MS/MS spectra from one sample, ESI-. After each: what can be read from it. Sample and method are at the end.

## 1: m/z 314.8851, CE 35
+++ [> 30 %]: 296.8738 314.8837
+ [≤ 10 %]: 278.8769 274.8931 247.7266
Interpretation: Reads as inorganic or metal-containing ion. This scan alone may not settle the call. Observed at 15.4 min.

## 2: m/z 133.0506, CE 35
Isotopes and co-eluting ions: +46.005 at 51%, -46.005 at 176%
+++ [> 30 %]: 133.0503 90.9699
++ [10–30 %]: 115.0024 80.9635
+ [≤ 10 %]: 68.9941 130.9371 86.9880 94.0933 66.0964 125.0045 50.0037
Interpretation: Best ion formula, uncertain: C5H9O4-. This scan alone may not settle the call. Observed at 15.4 min.

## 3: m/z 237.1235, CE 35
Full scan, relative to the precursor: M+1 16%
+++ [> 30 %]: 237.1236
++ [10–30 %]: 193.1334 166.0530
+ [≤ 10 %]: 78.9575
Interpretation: Best ion formula, uncertain: C12H17N2O3-. This scan alone may not settle the call. Observed at 15.5 min.

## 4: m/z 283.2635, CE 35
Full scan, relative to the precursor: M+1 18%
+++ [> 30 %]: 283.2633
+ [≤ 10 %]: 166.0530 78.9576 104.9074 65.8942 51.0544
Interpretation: Ion formula C18H35O2-; adduct and structure open. Observed at 15.5 min.

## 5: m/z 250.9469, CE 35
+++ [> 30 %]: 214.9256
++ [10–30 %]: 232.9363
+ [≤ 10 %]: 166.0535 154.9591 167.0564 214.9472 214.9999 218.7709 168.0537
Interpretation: Reads as inorganic or metal-containing ion. Observed at 15.6 min.

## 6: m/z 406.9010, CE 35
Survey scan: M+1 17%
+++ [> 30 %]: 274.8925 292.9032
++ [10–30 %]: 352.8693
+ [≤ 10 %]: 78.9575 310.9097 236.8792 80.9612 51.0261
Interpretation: Reads as inorganic or metal-containing ion. Observed at 15.6 min.

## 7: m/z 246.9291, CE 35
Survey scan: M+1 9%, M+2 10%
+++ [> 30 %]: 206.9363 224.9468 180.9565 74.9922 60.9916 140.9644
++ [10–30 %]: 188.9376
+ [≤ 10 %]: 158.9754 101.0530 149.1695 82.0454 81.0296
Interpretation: Reads as inorganic or metal-containing ion. Observed at 15.6 min.

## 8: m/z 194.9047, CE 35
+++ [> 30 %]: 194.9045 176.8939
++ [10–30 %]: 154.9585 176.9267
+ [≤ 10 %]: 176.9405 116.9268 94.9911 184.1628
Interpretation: Reads as inorganic or metal-containing ion. The spectrum may be mixed. Observed at 15.7 min.

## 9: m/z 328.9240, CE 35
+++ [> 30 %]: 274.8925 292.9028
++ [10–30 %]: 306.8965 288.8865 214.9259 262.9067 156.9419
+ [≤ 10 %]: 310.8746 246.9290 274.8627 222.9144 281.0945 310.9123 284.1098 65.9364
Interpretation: Reads as inorganic or metal-containing ion. Observed at 15.7 min.

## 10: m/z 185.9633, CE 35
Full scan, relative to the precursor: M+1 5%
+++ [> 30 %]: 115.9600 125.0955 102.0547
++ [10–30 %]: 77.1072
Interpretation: Reads as inorganic or metal-containing ion. This scan alone may not settle the call. Observed at 15.7 min.

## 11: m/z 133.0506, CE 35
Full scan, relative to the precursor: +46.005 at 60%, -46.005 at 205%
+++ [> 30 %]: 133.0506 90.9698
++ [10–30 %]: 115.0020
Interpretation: Ion formula C5H9O4-; adduct and structure open. This scan alone may not settle the call. Observed at 15.8 min.

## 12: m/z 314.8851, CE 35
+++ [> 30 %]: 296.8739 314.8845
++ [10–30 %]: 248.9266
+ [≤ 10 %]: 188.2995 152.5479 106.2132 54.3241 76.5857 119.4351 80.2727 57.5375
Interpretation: Reads as inorganic or metal-containing ion. This scan alone may not settle the call. Observed at 15.8 min.

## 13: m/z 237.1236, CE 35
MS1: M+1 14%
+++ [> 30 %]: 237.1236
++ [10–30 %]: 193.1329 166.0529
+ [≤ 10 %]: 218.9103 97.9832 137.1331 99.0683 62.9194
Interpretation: Best ion formula, uncertain: C12H17N2O3-. This scan alone may not settle the call. Observed at 15.9 min.

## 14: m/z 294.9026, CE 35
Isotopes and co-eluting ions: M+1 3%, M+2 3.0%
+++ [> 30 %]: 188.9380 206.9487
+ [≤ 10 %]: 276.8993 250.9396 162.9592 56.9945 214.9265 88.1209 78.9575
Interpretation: Reads as inorganic or metal-containing ion. Observed at 15.9 min.

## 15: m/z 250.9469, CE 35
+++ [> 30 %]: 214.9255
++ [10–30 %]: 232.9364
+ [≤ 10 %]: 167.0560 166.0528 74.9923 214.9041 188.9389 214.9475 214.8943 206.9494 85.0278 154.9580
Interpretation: Reads as inorganic or metal-containing ion. Observed at 16.0 min.

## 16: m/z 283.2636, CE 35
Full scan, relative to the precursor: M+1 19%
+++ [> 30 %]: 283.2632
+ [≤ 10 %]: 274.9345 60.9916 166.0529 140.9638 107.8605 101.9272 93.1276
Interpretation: Best ion formula, uncertain: C18H35O2-. Observed at 16.0 min.

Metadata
Source: Mus musculus
Mass spectrometer: Thermo Q Exactive Orbitrap
Study design: Atlas of mouse fetal tissue metabolism from mid to late gestation in normal and diabetic (Akita) pregnancy, using 13C-glucose infusion of dams. Fetal brain and heart and maternal serum were compared across embryonic days and maternal genotype.
This injection: treatment: 13C-glucose infusion of dam for 3 hours; material: fetal brain; health: diabetic pregnancy (hyperglycemic); genotype: Akita diabetic dam; time: embryonic day 18
Project: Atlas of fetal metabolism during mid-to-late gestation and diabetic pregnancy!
